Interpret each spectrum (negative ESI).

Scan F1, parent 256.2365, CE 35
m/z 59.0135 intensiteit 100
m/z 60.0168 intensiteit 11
Likely formula C16H32O2 ([M-H]-, ion C16H31O2-). Class: Fatty Acyls. The selected precursor is its M+1 isotope peak. Confidence 0.88. The spectrum may be mixed. Eluted at 6.9 min.

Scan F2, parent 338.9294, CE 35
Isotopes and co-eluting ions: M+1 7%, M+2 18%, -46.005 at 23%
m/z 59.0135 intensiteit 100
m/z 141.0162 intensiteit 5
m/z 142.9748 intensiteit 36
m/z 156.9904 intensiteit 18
Likely salt cluster ion: C5H10O10PK2-. Confidence 0.94. Eluted at 6.9 min.

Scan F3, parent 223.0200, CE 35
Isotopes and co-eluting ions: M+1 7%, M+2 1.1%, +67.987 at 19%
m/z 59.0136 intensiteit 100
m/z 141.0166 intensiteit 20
Likely salt cluster ion: C6H9O6Na2-. Confidence 0.97. Eluted at 7.0 min.

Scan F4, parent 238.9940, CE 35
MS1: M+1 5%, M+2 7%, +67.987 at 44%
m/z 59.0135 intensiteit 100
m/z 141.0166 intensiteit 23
Likely salt cluster ion: C4H9O8PNa-. Confidence 0.97. Eluted at 7.0 min.

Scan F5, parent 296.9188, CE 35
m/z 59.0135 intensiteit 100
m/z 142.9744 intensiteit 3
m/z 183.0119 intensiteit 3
Likely salt cluster ion: C3H8O9PK2-. Confidence 0.95. The spectrum may be mixed. Eluted at 6.9 min.

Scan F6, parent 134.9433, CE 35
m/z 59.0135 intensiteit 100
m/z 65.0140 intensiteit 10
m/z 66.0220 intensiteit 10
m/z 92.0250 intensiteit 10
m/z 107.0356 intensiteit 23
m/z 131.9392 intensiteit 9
Reads as inorganic or metal-containing ion. A better scan would help confirm this. Confidence 0.78. Eluted at 6.9 min.

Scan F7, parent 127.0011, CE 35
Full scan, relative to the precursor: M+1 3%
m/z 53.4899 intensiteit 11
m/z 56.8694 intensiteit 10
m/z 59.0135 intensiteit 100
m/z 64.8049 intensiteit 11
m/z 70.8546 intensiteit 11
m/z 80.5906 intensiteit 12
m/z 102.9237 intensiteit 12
Tentative composition C3H4NaO4-. Another ion of the same compound would help confirm this. Confidence 0.71. Eluted at 6.9 min.
Assigned peaks: m/z 59.0135 C2H3O2-

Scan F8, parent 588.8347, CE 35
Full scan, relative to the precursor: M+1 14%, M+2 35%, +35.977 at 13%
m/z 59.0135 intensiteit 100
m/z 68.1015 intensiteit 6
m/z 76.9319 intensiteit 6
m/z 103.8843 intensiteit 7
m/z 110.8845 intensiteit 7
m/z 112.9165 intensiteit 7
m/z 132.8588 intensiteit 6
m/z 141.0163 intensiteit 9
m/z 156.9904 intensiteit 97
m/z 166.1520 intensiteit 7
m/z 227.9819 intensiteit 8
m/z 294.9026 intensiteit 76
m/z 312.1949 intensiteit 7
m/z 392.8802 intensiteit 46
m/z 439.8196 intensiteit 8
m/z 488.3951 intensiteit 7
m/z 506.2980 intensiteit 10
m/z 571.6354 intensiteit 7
Likely salt cluster ion: C8H7O14ClF3Na4K2-. Confidence 0.64. Eluted at 6.9 min.

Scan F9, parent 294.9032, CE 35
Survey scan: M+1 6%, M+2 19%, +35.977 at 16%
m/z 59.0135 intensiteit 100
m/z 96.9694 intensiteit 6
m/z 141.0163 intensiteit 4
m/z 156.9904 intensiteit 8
Likely salt cluster ion: C4H6O8ClK2-. Confidence 0.97. Eluted at 7.0 min.

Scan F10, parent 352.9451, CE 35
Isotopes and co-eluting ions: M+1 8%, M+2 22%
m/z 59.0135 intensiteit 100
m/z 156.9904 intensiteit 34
Likely salt cluster ion: C6H12O10PK2-. Confidence 0.96. Eluted at 6.9 min.

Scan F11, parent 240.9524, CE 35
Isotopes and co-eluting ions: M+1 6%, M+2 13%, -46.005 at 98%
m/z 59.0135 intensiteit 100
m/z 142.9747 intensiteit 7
Likely salt cluster ion: C5H7O6K2-. Confidence 0.97. Eluted at 7.0 min.

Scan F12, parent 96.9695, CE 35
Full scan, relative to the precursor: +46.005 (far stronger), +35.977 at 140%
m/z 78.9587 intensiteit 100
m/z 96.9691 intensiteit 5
Ion formula H2O4P-; adduct and structure open. Possibly formed in the source. Confidence 0.97. Eluted at 7.0 min.
Assigned peaks: m/z 78.9587 O3P- | m/z 96.9691 precursor

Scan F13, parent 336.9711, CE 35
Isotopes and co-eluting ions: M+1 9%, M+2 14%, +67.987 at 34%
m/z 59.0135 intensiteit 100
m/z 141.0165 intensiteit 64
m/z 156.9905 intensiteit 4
Likely salt cluster ion: C8H12O8NaK2-. Confidence 0.82. Eluted at 7.0 min.

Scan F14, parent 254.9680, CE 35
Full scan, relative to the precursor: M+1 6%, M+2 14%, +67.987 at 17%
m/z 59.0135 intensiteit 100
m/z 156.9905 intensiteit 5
Likely salt cluster ion: C6H9O6K2-. Confidence 0.97. Eluted at 7.0 min.

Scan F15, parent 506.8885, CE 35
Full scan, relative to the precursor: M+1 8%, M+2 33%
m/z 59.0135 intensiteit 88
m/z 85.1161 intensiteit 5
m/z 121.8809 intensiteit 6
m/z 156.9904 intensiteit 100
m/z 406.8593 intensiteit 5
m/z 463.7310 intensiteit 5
Likely salt cluster ion: C4H10O17P2Na5-. A better scan would help confirm this. Confidence 0.71. Eluted at 6.9 min.

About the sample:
Sample origin: Vibrio cholerae
Instrument: Thermo Fusion Orbitrap
Material: bacterial cells
Strain: N16961 background
Method: hilic neg
Sample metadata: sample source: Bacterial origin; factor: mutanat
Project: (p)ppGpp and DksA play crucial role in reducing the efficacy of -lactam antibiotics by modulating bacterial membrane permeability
